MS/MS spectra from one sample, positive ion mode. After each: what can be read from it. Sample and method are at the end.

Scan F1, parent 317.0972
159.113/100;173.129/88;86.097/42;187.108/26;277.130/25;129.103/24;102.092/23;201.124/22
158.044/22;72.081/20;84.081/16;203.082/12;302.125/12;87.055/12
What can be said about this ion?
Ion formula probably C11H14N6NaO4+. tR 2.1 min.

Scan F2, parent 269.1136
205.098/100 "C11H13N2O2+ loss of CH2O2 + H2O";178.087/76 "C10H12NO2+ loss of C2H5NO3";134.097/50 "C9H12N+";225.121/47;168.100/42;161.107/35 "C10H13N2+";269.113/21 "C12H17N2O5+ (precursor)";84.081/16 "C5H10N+"
86.097/15 "C5H12N+";206.101/14;223.108/12 "C11H15N2O3+ loss of CH2O2";179.090/10;135.100/9;197.129/9 "C10H17N2O2+ loss of C2O3"
Annotation?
Likely formula C12H16N2O5 ([M+H]+, ion C12H17N2O5+). A better scan would help confirm this. Estimated probability 0.91. tR 2.2 min.
Ranked candidates for C12H16N2O5 [M+H]+: 0.17 NC(CCCCn1c(C=O)ccc1C(=O)O)C(=O)O (in silico) | 0.83 something else

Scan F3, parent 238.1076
121.065/100 "C8H9O+";89.060/60 "C4H9O2+";136.076/29 "C8H10NO+ tyrosine immonium";220.097/26 "C12H14NO3+ loss of H2O";133.086/20 "C6H13O3+";128.107/12;148.113/9 "C10H14N+ loss of C2H2O4";84.960/9
91.890/9;97.029/9 "C5H5O2+";238.107/9 "C12H16NO4+ (precursor)";165.055/9 "C9H9O3+ (*C(Cc1ccc(O)cc1)C(=O)O)";182.081/8 "C9H12NO3+ (*NC(Cc1ccc(O)cc1)C(=O)O)";216.951/8
What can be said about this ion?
[M+H]+ of C12H15NO4, probably 3-(4-hydroxyphenyl)-2-(propanoylamino)propanoic acid, CCC(=O)NC(Cc1ccc(O)cc1)C(=O)O. Class: Carboxylic acids and derivatives. Estimated probability 0.79. tR 2.2 min.
Ranked candidates for C12H15NO4 [M+H]+: 0.79 3-(4-hydroxyphenyl)-2-(propanoylamino)propanoic acid, CCC(=O)NC(Cc1ccc(O)cc1)C(=O)O | 0.07 [2-(4-hydroxyphenyl)-1-(propanoylamino)ethyl] formate, CCC(=O)NC(Cc1ccc(O)cc1)OC=O | 0.14 something else

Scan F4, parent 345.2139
187.108/100 "C8H15N2O3+";216.171/58 "C10H22N3O2+";116.071/57 "C5H10NO2+";86.097/42 "C5H12N+";72.081/37 "C4H10N+";201.124/28 "C9H17N2O3+";135.055/24 "C7H7N2O+";215.103/17 "C9H15N2O4+"
89.060/17 "C4H9O2+";70.065/16 "C4H8N+";212.038/16;128.107/15 "C7H14NO+";132.102/12 "C6H14NO2+";145.134/12 "C7H17N2O+"
Best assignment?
Ion formula probably C15H29N4O5+. Estimated probability 0.55. tR 2.2 min.

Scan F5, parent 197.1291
136.112/100 "C9H14N+ loss of CH3NO2";153.139/32 "C9H17N2+ loss of CO2";86.097/32 "C5H12N+";80.050/14 "C5H6N+";137.116/10;106.992/10;84.081/9 "C5H10N+";158.003/7
125.003/6;73.029/5 "C3H5O2+";174.986/4;154.142/3;69.070/3;197.129/3 "C10H17N2O2+ (precursor)"
What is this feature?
Ion formula probably C10H17N2O2+. Estimated probability 0.71. tR 2.2 min.

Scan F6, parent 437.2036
223.071/100 "C10H11N2O4+";116.071/63 "C5H10NO2+";70.065/54 "C4H8N+";195.077/50 "C9H11N2O3+";84.081/32 "C5H10N+";86.097/25 "C5H12N+";294.144/21 "C14H20N3O4+";72.081/20 "C4H10N+"
129.103/18 "C6H13N2O+";322.140/14 "C15H20N3O5+";84.044/10 "C4H6NO+";173.129/9 "C8H17N2O2+";74.060/9 "C3H8NO+";437.201/8 "C20H29N4O7+ (precursor)"
What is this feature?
Likely formula C20H28N4O7 ([M+H]+, ion C20H29N4O7+). The call may need more than this one scan. Estimated probability 0.70. tR 2.2 min.
Ranked candidates for C20H28N4O7 [M+H]+: 0.07 CC(NC(=O)C(N)Cc1ccc(O)cc1)C(=O)N1CCCC1C(=O)NC(CO)C(=O)O (in silico) | 0.05 CC(N)C(=O)NC(Cc1ccc(O)cc1)C(=O)N1CCCC1C(=O)NC(CO)C(=O)O (in silico) | 0.88 something else

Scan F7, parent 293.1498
130.087/100 "C6H12NO2+";293.150/60 "C15H21N2O4+ (precursor)";275.139/59 "C15H19N2O3+ loss of H2O";136.076/41 "C8H10NO+";115.037/29;180.051/23;136.062/19;70.065/18 "C4H8N+"
86.097/15 "C5H12N+";203.069/14;149.060/13 "C9H9O2+";162.041/11;134.081/11 "C5H12NO3+";120.081/10 "C8H10N+"
Annotation?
Likely formula C15H20N2O4 ([M+H]+, ion C15H21N2O4+). Estimated probability 0.85. tR 2.2 min.
Ranked candidates for C15H20N2O4 [M+H]+: 0.13 NC(Cc1ccc(O)cc1)C(=O)N1CCCCC1C(=O)O | 0.04 COC(=O)C1CCCN1C(=O)C(N)Cc1ccc(O)cc1 (in silico) | 0.83 something else

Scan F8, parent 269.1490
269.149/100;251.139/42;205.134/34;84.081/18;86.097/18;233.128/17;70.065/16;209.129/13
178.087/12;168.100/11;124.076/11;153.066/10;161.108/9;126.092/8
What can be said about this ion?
Neutral losses: H2O to 251.139, 2 H2O to 233.128, C2H4O2 to 209.129, CH2O2 + H2O to 205.134. Ranked ion formulas (unconfirmed): C13H21N2O4+, score 0.82. The first would be C13H20N2O4 as [M+H]+. Under C13H21N2O4+: assigned ions: 251.139 C13H19N2O3+, 233.128 C13H17N2O2+, 209.129 C11H17N2O2+, 205.134 C12H17N2O+, 178.087 C10H12NO2+, 161.108 C10H13N2+, 153.066 C7H9N2O2+, 126.092 C7H12NO+, 124.076 C7H10NO+, 86.097 C5H12N+, 84.081 C5H10N+, 70.065 C4H8N+. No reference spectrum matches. tR 2.2 min.

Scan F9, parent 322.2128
322.213/100 "C17H28N3O3+ (precursor)";128.107/10 "C7H14NO+";70.065/10 "C4H8N+";222.161/10 "C12H20N3O+";86.097/9 "C5H12N+";225.160/8 "C12H21N2O2+ loss of C5H7NO";207.066/7;189.055/7
72.081/7 "C4H10N+";84.081/6 "C5H10N+";217.050/4;181.097/4 "C9H13N2O2+";179.118/4 "C10H15N2O+";130.087/3 "C6H12NO2+"
Which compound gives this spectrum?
Ion formula probably C17H28N3O3+. Estimated probability 0.63. tR 2.2 min.

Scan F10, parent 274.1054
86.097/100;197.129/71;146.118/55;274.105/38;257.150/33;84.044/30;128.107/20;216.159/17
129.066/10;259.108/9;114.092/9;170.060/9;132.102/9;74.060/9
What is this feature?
Ion formula C13H17NNaO4+; adduct and structure open. This ion alone may not settle the call. tR 2.3 min.

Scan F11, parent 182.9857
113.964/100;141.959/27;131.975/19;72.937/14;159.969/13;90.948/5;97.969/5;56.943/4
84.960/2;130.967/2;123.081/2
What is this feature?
Likely inorganic or metal-containing ion. Estimated probability 0.80. tR 2.3 min.

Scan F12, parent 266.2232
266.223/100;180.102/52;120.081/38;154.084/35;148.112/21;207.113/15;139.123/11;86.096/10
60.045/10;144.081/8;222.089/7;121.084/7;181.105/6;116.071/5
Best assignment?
Fragments with one fitting formula: 148.112 C10H14N+, 139.123 C8H15N2+, 120.081 C8H10N+, 86.096 C5H12N+, 60.045 C2H6NO+. Formula: undetermined. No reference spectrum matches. tR 2.3 min.

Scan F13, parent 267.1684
267.168/100 "C12H24N2NaO3+ (precursor)";180.102/36 "C10H14NO2+ loss of C2H10NNaO";120.081/31 "C8H10N+";154.084/20 "C6H13NNaO2+";148.112/16 "C10H14N+";207.113/10;60.045/10 "C2H6NO+";139.123/6 "C8H15N2+"
121.084/6;181.106/5;70.065/5 "C4H8N+";86.096/4 "C5H12N+";91.891/4;192.102/4
What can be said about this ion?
Likely formula C12H24N2O3 ([M+Na]+, ion C12H24N2NaO3+). Estimated probability 0.74. tR 2.3 min.
Ranked candidates for C12H24N2O3 [M+Na]+: 0.14 Leucylleucine, CC(C)CC(N)C(=O)NC(CC(C)C)C(=O)O | 0.10 H-Ile-Leu-OH, CCC(C)C(N)C(=O)NC(CC(C)C)C(=O)O | 0.06 Isoleucylisoleucine, CCC(C)C(N)C(=O)NC(C(=O)O)C(C)CC | 0.03 H-Leu-Ile-OH, CCC(C)C(NC(=O)C(N)CC(C)C)C(=O)O | 0.67 something else

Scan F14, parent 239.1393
225.087/100;134.097/85 "C9H12N+";221.129/39 "C12H17N2O2+ loss of H2O";197.129/37 "C10H17N2O2+ loss of C2H2O";89.060/24;197.093/22 "C9H13N2O3+ loss of C3H6";239.139/20 "C12H19N2O3+ (precursor)";226.091/15
175.123/14 "C11H15N2+ loss of CH2O2 + H2O";193.134/12 "C11H17N2O+ loss of CH2O2";84.081/11 "C5H10N+";133.086/11;176.107/8 "C11H14NO+ loss of CH5NO2";135.100/8
Annotation?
Ion formula C12H19N2O3+; adduct and structure open. Estimated probability 1.00. tR 2.3 min.

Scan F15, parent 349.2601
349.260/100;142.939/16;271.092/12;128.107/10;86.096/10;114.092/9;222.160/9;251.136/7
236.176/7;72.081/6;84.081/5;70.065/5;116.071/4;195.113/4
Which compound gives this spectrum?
Fragments with one fitting formula: 128.107 C7H14NO+, 116.071 C5H10NO2+, 114.092 C6H12NO+, 86.096 C5H12N+, 84.081 C5H10N+, 72.081 C4H10N+, 70.065 C4H8N+. Formula: undetermined. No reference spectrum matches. tR 2.3 min.

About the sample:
Species: Homo sapiens
MS platform: Q Exactive
Study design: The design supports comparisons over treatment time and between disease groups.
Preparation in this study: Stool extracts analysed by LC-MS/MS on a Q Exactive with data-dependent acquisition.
Clinical group: Crohn's disease
Time: week 6
Material: feces
Title: Untargeted Metabolomics Samples UCSD
Accession: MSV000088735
